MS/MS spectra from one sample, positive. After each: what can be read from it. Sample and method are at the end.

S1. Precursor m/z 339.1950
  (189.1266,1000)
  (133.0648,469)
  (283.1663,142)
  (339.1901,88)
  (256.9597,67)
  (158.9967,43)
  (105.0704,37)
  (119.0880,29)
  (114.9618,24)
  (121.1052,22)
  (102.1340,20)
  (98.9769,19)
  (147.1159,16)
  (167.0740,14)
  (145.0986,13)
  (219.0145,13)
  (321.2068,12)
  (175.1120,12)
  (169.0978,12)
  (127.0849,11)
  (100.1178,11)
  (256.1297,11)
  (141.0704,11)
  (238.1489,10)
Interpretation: Ranked ion formulas (unconfirmed): C22H27O3+ (47% of fragment height). Under C22H27O3+: peaks explained: 189.1266 C13H17O+, 133.0648 C9H9O+. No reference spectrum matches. RT = 1.6 min

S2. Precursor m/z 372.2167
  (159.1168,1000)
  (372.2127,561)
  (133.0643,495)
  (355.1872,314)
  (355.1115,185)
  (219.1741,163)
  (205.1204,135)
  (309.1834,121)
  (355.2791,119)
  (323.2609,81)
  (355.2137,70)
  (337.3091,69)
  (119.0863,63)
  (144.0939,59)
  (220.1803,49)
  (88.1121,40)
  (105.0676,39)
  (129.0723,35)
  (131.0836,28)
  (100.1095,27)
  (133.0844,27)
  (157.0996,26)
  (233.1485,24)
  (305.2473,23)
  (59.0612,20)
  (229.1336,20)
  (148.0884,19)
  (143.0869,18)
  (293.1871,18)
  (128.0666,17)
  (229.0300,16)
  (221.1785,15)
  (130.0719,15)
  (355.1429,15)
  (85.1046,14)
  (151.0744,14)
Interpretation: By mass alone: 159.1168 C12H15+, 119.0863 C9H11+. Formula: undetermined. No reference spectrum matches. RT = 1.6 min

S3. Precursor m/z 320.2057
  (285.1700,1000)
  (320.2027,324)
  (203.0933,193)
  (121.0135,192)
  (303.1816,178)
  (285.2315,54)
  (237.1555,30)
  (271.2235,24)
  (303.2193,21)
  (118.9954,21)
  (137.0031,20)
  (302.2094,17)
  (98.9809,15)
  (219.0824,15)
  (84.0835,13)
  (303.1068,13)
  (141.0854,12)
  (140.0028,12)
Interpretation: Neutral losses: H2O + NH3 to 285.1700. Ranked ion formulas (unconfirmed): C15H30NO6+ (56% of fragment height). Under C15H30NO6+: peaks explained: 303.1816 C15H27O6+, 285.1700 C15H25O5+, 121.0135 C3H5O5+. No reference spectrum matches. RT = 1.7 min

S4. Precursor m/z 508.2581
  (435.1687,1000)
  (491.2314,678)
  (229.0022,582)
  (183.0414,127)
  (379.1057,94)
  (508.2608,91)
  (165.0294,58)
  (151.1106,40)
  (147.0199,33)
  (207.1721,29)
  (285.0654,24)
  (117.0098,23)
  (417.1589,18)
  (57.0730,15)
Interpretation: Ion formula probably C23H44NO7P2+. Estimated probability 0.57. RT = 1.8 min.
Fragment ions: 229.0022 = C5H11O6P2+ | 379.1057 = C15H25O7P2+ | 435.1687 = C19H33O7P2+ (C4H11N lost) | 491.2314 = C23H41O7P2+ (NH3 lost) | 508.2608 = C23H44NO7P2+ (precursor)

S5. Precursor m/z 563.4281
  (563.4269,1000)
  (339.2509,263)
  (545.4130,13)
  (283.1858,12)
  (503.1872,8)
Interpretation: Ion formula probably C32H60NaO6+. Another ion of the same compound would help confirm this. Estimated probability 0.86. RT = 1.8 min.
Fragment ions: 339.2509 = C18H36NaO4+ | 563.4269 = C32H60NaO6+ (precursor)

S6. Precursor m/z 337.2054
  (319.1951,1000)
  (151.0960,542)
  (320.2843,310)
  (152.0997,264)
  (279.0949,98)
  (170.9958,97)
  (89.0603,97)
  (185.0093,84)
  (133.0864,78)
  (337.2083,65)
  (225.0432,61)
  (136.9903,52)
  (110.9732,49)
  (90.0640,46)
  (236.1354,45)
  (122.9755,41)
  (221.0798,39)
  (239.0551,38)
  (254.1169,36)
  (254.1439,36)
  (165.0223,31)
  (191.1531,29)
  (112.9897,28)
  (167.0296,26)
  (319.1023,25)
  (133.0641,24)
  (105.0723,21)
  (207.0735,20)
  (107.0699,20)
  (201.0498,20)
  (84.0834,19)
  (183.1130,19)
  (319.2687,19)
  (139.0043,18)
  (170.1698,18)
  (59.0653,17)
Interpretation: Neutral losses: H2O to 319.1951. By mass alone: 133.0864 C6H13O3+, 89.0603 C4H9O2+. Formula: undetermined. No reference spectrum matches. RT = 1.8 min

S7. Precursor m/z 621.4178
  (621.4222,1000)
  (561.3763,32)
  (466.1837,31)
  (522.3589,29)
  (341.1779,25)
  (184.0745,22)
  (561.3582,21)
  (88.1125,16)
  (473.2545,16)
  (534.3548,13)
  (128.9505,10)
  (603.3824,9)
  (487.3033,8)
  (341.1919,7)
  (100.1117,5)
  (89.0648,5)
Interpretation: By mass alone: 100.1117 C6H14N+, 88.1125 C5H14N+. Formula: undetermined. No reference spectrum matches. RT = 1.9 min

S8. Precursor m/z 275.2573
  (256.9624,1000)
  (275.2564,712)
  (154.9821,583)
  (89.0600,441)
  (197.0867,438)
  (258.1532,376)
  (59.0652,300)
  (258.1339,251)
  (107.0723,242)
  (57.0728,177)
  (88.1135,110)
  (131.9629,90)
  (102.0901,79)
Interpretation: Ion formula probably C16H35O3+. The call may need more than this one scan. RT = 1.9 min

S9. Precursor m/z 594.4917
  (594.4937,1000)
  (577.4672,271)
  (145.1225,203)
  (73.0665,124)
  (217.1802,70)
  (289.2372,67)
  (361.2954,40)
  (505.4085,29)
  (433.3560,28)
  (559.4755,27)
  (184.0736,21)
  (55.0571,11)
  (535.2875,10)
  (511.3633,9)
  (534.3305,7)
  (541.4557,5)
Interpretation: C32H68NO8+; most likely C32H64O8 as [M+NH4]+. No structure assigned. Estimated probability 0.75. RT = 2.0 min.
Chance of each structure for C32H64O8 [M+NH4]+: 1,6,11,16,21,26,31,36-octaoxacyclotetracontane, C1CCOCCCCOCCCCOCCCCOCCCCOCCCCOCCCCOCCCCOC1, p=0.49 | other, p=0.51
Fragment ions: 145.1225 = C8H17O2+ | 217.1802 = C12H25O3+ | 289.2372 = C16H33O4+ | 361.2954 = C20H41O5+ | 505.4085 = C28H57O7+ (C4H11NO lost) | 577.4672 = C32H65O8+ (NH3 lost) | 594.4937 = C32H68NO8+ (precursor)

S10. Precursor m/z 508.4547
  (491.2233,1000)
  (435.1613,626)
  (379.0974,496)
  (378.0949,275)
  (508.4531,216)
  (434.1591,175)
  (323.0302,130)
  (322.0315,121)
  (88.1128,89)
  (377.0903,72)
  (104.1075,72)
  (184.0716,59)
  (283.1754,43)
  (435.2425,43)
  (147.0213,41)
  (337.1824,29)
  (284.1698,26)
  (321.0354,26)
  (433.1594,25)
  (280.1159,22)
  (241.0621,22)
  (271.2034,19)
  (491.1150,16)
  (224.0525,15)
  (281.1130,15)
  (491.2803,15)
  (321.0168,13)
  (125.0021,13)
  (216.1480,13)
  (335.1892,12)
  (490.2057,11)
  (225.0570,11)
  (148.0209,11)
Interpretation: By mass alone: 104.1075 C5H14NO+, 88.1128 C5H14N+. Formula: undetermined. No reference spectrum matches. RT = 2.1 min

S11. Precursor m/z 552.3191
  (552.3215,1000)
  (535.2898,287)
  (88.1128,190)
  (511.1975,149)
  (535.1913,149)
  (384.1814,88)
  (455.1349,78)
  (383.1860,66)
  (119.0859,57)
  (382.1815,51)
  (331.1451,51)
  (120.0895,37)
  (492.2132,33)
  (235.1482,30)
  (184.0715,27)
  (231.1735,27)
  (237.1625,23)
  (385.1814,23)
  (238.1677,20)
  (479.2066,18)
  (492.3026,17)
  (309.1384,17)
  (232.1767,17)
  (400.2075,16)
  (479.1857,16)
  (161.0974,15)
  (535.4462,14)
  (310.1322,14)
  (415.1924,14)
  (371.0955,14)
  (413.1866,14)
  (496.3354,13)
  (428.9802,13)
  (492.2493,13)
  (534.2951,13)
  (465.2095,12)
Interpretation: By mass alone: 119.0859 C9H11+, 88.1128 C5H14N+. Formula: undetermined. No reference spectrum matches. RT = 2.4 min

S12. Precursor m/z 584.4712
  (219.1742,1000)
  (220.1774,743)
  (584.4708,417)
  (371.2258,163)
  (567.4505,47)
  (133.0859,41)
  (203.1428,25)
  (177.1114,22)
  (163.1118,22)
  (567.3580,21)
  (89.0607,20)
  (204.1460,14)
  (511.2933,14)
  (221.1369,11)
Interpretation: Likely CCCCCCCCCCCCCCOCCOCCOCCOCCOCCOCCOCCOCCO or a close isomer (C30H62O9, [M+NH4]+). Estimated probability 0.72. RT = 2.4 min.
Chance of each structure for C30H62O9 [M+NH4]+: CCCCCCCCCCCCCCOCCOCCOCCOCCOCCOCCOCCOCCO, p=0.72 | other, p=0.28
Fragment ions: 133.0859 = C6H13O3+ | 219.1742 = C15H23O+ | 371.2258 = C16H35O9+ | 584.4708 = C30H66NO9+ (precursor)

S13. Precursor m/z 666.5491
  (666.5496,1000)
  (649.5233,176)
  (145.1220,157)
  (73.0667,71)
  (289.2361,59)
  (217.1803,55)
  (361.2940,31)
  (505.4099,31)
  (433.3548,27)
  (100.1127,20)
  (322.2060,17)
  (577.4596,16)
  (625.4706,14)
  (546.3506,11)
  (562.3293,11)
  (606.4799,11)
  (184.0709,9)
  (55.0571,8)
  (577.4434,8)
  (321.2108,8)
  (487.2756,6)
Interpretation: C36H76NO9+; most likely C36H72O9 as [M+NH4]+. No structure assigned. Estimated probability 0.80. RT = 2.4 min.
Chance of each structure for C36H72O9 [M+NH4]+: 1,6,11,16,21,26,31,36,41-nonaoxacyclopentatetracontane, C1CCOCCCCOCCCCOCCCCOCCCCOCCCCOCCCCOCCCCOCCCCOC1, p=0.47 | CCC1COC(CC)COC(CC)COC(CC)COC(CC)COC(CC)COC(CC)COC(CC)COC(CC)CO1 (in silico), p=0.03 | other, p=0.50
Fragment ions: 145.1220 = C8H17O2+ | 217.1803 = C12H25O3+ | 289.2361 = C16H33O4+ | 361.2940 = C20H41O5+ | 433.3548 = C24H49O6+ | 505.4099 = C28H57O7+ | 649.5233 = C36H73O9+ (NH3 lost) | 666.5496 = C36H76NO9+ (precursor)

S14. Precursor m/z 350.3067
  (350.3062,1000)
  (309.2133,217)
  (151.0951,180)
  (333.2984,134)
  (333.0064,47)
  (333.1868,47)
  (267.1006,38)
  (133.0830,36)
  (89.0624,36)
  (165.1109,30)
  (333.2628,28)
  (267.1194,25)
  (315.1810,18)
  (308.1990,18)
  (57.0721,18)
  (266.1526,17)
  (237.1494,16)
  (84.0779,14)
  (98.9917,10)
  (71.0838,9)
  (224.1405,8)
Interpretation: Ion formula probably C22H40NO2+. A better scan would help confirm this. RT = 2.5 min

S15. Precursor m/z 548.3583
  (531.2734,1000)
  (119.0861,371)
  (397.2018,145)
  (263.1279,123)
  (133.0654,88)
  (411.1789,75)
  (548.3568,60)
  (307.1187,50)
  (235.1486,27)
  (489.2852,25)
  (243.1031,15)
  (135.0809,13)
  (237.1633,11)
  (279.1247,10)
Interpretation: Ion formula probably C26H54NNaO7P+. What was isolated is the M+2 isotope of that ion. RT = 2.5 min

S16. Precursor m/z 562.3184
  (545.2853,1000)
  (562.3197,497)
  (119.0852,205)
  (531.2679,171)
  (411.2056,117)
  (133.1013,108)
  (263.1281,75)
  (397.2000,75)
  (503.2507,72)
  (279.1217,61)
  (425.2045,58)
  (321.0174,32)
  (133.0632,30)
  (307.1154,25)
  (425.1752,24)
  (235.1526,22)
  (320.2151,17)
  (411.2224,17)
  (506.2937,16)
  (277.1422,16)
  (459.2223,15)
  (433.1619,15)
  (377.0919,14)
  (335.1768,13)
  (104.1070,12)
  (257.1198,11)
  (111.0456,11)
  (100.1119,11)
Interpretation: By mass alone: 133.1013 C10H13+, 119.0852 C9H11+. Formula: undetermined. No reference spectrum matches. RT = 2.5 min

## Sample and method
Organism or sample type: Homo sapiens
Material: postmortem serum
Method: positive mode
Clinical group: control (non-SIDS death)
Study: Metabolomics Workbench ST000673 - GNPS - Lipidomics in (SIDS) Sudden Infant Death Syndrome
